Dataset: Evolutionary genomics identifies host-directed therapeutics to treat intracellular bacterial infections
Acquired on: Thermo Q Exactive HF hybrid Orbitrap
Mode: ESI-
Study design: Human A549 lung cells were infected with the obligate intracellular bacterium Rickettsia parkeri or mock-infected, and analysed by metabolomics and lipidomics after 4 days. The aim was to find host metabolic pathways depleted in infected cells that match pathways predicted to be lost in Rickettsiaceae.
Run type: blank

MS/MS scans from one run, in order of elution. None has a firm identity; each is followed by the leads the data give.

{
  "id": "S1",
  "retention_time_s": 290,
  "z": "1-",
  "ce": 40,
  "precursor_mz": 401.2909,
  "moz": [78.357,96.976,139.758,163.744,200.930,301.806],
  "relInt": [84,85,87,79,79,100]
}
Best ion formula, uncertain: C22H41O6-. Much of the strong signal is not assigned to this ion.

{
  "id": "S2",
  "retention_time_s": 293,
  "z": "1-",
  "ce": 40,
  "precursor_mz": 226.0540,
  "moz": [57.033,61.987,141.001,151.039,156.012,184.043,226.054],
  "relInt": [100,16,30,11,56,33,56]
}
Neutral losses: C2H2O to 184.043. The ion is C10H12NO3S-. This scan alone may not settle the call.

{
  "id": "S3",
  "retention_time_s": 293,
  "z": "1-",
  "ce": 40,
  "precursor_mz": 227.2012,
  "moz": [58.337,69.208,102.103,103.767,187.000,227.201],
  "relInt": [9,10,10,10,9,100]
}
Best ion formula, uncertain: C14H27O2-. Possibly formed in the source.

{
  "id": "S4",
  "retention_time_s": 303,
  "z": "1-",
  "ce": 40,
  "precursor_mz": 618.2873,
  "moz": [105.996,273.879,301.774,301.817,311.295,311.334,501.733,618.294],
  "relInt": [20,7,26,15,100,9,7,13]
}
Candidate ion formulas, none certain: C39H40NO6- 0.14. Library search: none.

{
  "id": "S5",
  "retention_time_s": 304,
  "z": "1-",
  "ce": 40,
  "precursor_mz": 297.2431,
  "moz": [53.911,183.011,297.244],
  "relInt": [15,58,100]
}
Best ion formula, uncertain: C18H33O3-. Another ion of the same compound would help confirm this.

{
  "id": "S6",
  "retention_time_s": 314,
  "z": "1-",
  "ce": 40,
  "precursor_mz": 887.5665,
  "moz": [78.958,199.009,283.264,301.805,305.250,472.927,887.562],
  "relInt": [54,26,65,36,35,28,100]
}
Tentatively the lipid PI 38:3 (C47H85O13P, [M-H]-).

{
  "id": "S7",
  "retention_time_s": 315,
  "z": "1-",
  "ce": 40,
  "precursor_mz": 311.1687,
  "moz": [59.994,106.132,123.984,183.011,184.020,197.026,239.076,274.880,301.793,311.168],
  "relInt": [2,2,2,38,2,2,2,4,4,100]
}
Best ion formula, uncertain: C17H27O3S-. This scan alone may not settle the call.
Candidates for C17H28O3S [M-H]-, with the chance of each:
  0.16 4-undecan-3-ylbenzenesulfonic acid, CCCCCCCCC(CC)c1ccc(S(=O)(=O)O)cc1
  0.06 4-undecylbenzenesulfonic acid, CCCCCCCCCCCc1ccc(S(=O)(=O)O)cc1
  0.78 other

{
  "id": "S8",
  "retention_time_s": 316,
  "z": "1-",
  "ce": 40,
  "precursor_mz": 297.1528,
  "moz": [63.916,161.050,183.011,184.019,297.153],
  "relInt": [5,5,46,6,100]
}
Best ion formula, uncertain: C16H25O3S-.
Candidates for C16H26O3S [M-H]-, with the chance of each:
  0.18 4-decan-3-ylbenzenesulfonic acid, CCCCCCCC(CC)c1ccc(S(=O)(=O)O)cc1
  0.04 4-decylbenzenesulfonic acid, CCCCCCCCCCc1ccc(S(=O)(=O)O)cc1
  0.78 other

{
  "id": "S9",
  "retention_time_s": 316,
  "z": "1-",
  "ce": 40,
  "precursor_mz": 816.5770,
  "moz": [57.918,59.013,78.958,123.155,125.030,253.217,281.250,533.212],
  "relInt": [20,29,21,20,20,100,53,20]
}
C44H83NO10P-; most likely C42H80NO8P as [M+CH3COO]-. No structure assigned. This scan alone may not settle the call.

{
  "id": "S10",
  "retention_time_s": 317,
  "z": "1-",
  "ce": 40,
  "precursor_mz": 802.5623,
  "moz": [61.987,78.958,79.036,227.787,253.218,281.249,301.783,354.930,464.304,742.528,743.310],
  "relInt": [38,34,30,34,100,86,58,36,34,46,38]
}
Best ion formula, uncertain: C43H81NO10P-.

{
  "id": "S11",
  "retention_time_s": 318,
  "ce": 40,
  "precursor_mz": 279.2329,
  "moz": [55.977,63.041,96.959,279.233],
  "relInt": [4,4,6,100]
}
Best ion formula, uncertain: C18H31O2-.

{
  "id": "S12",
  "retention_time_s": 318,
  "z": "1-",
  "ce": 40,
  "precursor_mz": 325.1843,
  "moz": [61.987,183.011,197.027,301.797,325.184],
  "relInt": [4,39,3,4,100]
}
The ion is C18H29O3S-. Class: Benzene and substituted derivatives. This scan alone may not settle the call.

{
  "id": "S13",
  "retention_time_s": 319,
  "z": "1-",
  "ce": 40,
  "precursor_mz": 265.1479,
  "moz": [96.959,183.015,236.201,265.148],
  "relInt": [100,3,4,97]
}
Best ion formula, uncertain: C12H25O4S-. This scan alone may not settle the call.

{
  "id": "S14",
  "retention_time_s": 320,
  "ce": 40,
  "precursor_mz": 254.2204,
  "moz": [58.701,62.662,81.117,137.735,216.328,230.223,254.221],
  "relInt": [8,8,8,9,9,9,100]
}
Best ion formula, uncertain: C16H29O2-. What was isolated is the M+1 isotope of that ion.

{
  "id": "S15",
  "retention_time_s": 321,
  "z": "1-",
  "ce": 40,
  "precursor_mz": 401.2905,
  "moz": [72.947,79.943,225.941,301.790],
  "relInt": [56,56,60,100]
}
Best ion formula, uncertain: C22H41O6-. This scan alone may not settle the call. Much of the strong signal is not assigned to this ion.
